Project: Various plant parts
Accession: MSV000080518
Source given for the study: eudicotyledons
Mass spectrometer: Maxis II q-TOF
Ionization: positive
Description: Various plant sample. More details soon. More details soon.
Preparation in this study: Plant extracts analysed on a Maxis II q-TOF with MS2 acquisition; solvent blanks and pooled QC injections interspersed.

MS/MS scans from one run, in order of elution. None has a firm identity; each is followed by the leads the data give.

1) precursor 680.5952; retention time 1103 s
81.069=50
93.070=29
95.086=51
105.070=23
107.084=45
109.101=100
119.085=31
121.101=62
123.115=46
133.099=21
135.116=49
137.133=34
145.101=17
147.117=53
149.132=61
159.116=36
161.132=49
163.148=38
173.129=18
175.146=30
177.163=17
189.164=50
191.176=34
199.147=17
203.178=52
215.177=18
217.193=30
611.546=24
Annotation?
Ion C45H78NO3+, likely [M+NH4]+ of C45H74O3; structure open.
Peak assignments: 217.193 C16H25+; 199.147 C15H19+; 189.164 C14H21+; 177.163 C13H21+; 163.148 C12H19+; 159.116 C12H15+; 145.101 C11H13+; 137.133 C10H17+; 119.085 C9H11+; 109.101 C8H13+; 107.084 C8H11+; 105.070 C8H9+; 95.086 C7H11+; 93.070 C7H9+; 81.069 C6H9+

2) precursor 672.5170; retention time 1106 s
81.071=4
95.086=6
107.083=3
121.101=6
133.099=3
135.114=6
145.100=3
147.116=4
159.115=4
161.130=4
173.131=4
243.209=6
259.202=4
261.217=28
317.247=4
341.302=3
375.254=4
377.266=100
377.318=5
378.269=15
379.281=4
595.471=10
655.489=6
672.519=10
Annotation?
Ion C41H70NO6+, likely [M+NH4]+ of C41H66O6; structure open. Class: Glycerolipids.
Peak assignments: 672.519 C41H70NO6+ (precursor); 655.489 C41H67O6+ loss of NH3; 595.471 C39H63O4+ loss of C2H7NO2; 377.318 C28H41+; 377.266 C23H37O4+; 317.247 C21H33O2+; 243.209 C18H27+; 95.086 C7H11+

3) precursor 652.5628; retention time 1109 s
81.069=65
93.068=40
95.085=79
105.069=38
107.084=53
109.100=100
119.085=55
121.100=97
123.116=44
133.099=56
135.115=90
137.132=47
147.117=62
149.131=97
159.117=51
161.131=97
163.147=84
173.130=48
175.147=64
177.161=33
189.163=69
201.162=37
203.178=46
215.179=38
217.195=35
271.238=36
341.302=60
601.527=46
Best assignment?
Fragments with one fitting formula: 163.147 C12H19+, 137.132 C10H17+, 119.085 C9H11+, 105.069 C8H9+, 95.085 C7H11+, 81.069 C6H9+.

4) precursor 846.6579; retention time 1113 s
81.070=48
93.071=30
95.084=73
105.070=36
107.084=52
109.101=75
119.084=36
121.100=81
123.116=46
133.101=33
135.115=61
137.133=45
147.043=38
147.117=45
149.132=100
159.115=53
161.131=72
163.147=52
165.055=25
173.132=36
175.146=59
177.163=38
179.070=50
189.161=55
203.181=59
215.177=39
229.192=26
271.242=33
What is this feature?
Fragments with one fitting formula: 109.101 C8H13+, 107.084 C8H11+, 105.070 C8H9+, 95.084 C7H11+, 81.070 C6H9+.

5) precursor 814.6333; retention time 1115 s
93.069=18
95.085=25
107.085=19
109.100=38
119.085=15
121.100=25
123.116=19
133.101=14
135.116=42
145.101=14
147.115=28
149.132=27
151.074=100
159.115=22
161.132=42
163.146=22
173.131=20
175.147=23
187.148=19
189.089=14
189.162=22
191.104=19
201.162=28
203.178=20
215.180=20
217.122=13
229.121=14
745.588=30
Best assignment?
Fragments with one fitting formula: 145.101 C11H13+, 119.085 C9H11+, 109.100 C8H13+, 107.085 C8H11+, 95.085 C7H11+, 93.069 C7H9+.

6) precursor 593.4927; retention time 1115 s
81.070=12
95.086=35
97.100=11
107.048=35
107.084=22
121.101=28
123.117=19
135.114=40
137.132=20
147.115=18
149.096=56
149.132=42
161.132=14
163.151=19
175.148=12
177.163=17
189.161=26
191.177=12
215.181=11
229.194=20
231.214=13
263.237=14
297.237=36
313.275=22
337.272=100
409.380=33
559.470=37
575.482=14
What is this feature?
Ion C40H65O3+, likely [M+H]+ of C40H64O3; structure open.
Chance of each structure for C40H64O3 [M+H]+: C=C(C)C1CCC2(COC(=O)C3C(C=C(C)C)C3(C)C)CCC3(C)C(CCC4C5(C)CCC(O)C(C)(C)C5CCC43C)C12, p=22%; other, p=78%
Peak assignments: 575.482 C40H63O2+ loss of H2O; 409.380 C30H49+ loss of C10H16O3; 337.272 C21H37O3+; 263.237 C18H31O+; 229.194 C17H25+; 177.163 C13H21+; 149.096 C10H13O+; 137.132 C10H17+; 107.048 C7H7O+; 97.100 C7H13+; 95.086 C7H11+; 81.070 C6H9+

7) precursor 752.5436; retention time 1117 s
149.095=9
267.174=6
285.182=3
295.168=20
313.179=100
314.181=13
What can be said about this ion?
Tentative composition C46H74NO7+.
Peak assignments: 313.179 C20H25O3+; 295.168 C20H23O2+; 267.174 C19H23O+; 149.095 C10H13O+

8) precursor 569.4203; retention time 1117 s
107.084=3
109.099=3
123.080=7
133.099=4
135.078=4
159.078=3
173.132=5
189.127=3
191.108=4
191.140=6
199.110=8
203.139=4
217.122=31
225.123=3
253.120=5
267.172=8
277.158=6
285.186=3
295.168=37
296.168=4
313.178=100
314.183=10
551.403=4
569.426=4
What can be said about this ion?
Tentative composition C36H57O5+.
Peak assignments: 313.178 C20H25O3+; 295.168 C20H23O2+; 277.158 C20H21O+; 253.120 C17H17O2+; 217.122 C14H17O2+; 123.080 C8H11O+

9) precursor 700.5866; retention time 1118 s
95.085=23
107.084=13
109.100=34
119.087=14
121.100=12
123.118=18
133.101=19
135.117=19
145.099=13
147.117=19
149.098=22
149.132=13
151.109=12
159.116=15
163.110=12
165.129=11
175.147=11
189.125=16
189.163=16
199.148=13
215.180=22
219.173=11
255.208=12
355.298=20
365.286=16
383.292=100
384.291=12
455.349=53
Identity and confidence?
Ion C44H78NO5+, likely [M+NH4]+ of C44H74O5; structure open.
Peak assignments: 455.349 C30H47O3+; 383.292 C26H39O2+; 355.298 C25H39O+; 219.173 C15H23O+; 199.148 C15H19+; 189.163 C14H21+; 159.116 C12H15+; 109.100 C8H13+; 95.085 C7H11+

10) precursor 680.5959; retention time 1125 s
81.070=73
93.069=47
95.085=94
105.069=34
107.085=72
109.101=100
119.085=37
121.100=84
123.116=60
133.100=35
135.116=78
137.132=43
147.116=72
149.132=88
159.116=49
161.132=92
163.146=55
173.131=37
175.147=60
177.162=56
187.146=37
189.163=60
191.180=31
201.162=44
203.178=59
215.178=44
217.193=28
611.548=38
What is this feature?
Ion C45H78NO3+, likely [M+NH4]+ of C45H74O3; structure open.
Peak assignments: 215.178 C16H23+; 203.178 C15H23+; 189.163 C14H21+; 159.116 C12H15+; 137.132 C10H17+; 119.085 C9H11+; 109.101 C8H13+; 107.085 C8H11+; 105.069 C8H9+; 95.085 C7H11+; 93.069 C7H9+; 81.070 C6H9+

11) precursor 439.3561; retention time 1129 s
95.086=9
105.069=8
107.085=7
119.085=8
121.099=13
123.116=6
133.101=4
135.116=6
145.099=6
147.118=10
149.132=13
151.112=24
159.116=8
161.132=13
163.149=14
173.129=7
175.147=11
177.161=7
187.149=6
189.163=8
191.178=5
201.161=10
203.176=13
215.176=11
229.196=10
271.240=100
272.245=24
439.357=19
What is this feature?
The ion is C30H47O2+. This scan alone may not settle the call.

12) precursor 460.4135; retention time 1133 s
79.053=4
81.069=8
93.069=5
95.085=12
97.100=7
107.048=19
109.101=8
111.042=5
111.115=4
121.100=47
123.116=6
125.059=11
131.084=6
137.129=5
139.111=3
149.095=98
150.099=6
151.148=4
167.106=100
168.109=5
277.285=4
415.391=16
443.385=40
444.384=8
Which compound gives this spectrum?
Tentative composition C30H54NO2+.
Peak assignments: 443.385 C30H51O2+ loss of NH3; 415.391 C29H51O+ loss of CH3NO; 167.106 C10H15O2+; 151.148 C11H19+; 149.095 C10H13O+; 125.059 C7H9O2+; 109.101 C8H13+; 107.048 C7H7O+; 95.085 C7H11+; 93.069 C7H9+; 81.069 C6H9+; 79.053 C6H7+

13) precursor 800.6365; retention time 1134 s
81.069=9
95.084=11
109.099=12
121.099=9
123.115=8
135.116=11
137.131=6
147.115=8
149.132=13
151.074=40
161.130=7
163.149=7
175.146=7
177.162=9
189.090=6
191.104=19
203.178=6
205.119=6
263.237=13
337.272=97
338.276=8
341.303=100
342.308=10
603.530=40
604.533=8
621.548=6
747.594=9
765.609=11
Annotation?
Fragments with one fitting formula: 81.069 C6H9+.

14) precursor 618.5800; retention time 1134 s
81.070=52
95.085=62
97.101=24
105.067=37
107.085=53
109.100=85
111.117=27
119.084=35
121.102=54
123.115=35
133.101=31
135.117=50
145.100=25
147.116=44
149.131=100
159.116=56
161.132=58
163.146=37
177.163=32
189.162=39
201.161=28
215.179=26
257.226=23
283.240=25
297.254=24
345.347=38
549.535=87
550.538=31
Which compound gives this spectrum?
Fragments with one fitting formula: 159.116 C12H15+, 145.100 C11H13+, 107.085 C8H11+, 97.101 C7H13+, 95.085 C7H11+, 81.070 C6H9+.

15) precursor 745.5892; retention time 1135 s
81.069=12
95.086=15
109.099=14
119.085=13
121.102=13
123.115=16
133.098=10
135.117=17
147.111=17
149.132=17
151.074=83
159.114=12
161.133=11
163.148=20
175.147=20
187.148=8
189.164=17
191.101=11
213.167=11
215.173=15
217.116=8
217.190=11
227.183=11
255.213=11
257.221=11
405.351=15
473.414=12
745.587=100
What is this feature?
Fragments with one fitting formula: 163.148 C12H19+, 119.085 C9H11+.

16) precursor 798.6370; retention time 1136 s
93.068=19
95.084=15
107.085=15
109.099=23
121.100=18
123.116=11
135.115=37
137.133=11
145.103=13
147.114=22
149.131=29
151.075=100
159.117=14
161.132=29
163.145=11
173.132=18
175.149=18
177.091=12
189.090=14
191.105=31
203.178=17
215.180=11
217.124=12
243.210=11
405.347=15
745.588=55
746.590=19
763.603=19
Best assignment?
Tentative composition C53H84NO4+.
Peak assignments: 763.603 C53H79O3+ loss of H2O + NH3; 745.588 C53H77O2+ loss of 2 H2O + NH3; 243.210 C18H27+; 203.178 C15H23+; 191.105 C12H15O2+; 189.090 C12H13O2+; 177.091 C11H13O2+; 151.075 C9H11O2+; 107.085 C8H11+

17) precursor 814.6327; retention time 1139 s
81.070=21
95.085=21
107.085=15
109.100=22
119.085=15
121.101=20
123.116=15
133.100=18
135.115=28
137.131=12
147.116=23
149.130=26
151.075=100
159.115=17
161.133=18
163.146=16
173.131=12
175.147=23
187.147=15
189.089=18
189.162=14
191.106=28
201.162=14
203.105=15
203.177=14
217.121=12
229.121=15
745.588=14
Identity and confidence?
Fragments with one fitting formula: 119.085 C9H11+, 107.085 C8H11+, 95.085 C7H11+, 81.070 C6H9+.

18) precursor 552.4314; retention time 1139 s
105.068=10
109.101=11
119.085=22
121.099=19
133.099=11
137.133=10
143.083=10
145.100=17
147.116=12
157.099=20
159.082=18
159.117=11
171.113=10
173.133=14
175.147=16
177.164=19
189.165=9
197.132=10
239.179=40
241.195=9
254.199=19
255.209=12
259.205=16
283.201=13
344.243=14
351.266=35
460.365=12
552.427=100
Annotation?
Fragments with one fitting formula: 159.117 C12H15+, 137.133 C10H17+, 119.085 C9H11+, 109.101 C8H13+.

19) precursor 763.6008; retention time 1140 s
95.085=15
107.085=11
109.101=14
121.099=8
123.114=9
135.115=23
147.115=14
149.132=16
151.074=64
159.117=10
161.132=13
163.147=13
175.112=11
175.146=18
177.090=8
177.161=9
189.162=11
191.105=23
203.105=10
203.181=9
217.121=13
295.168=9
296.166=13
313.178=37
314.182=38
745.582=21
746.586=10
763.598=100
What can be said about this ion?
Fragments with one fitting formula: 163.147 C12H19+, 109.101 C8H13+, 107.085 C8H11+, 95.085 C7H11+.
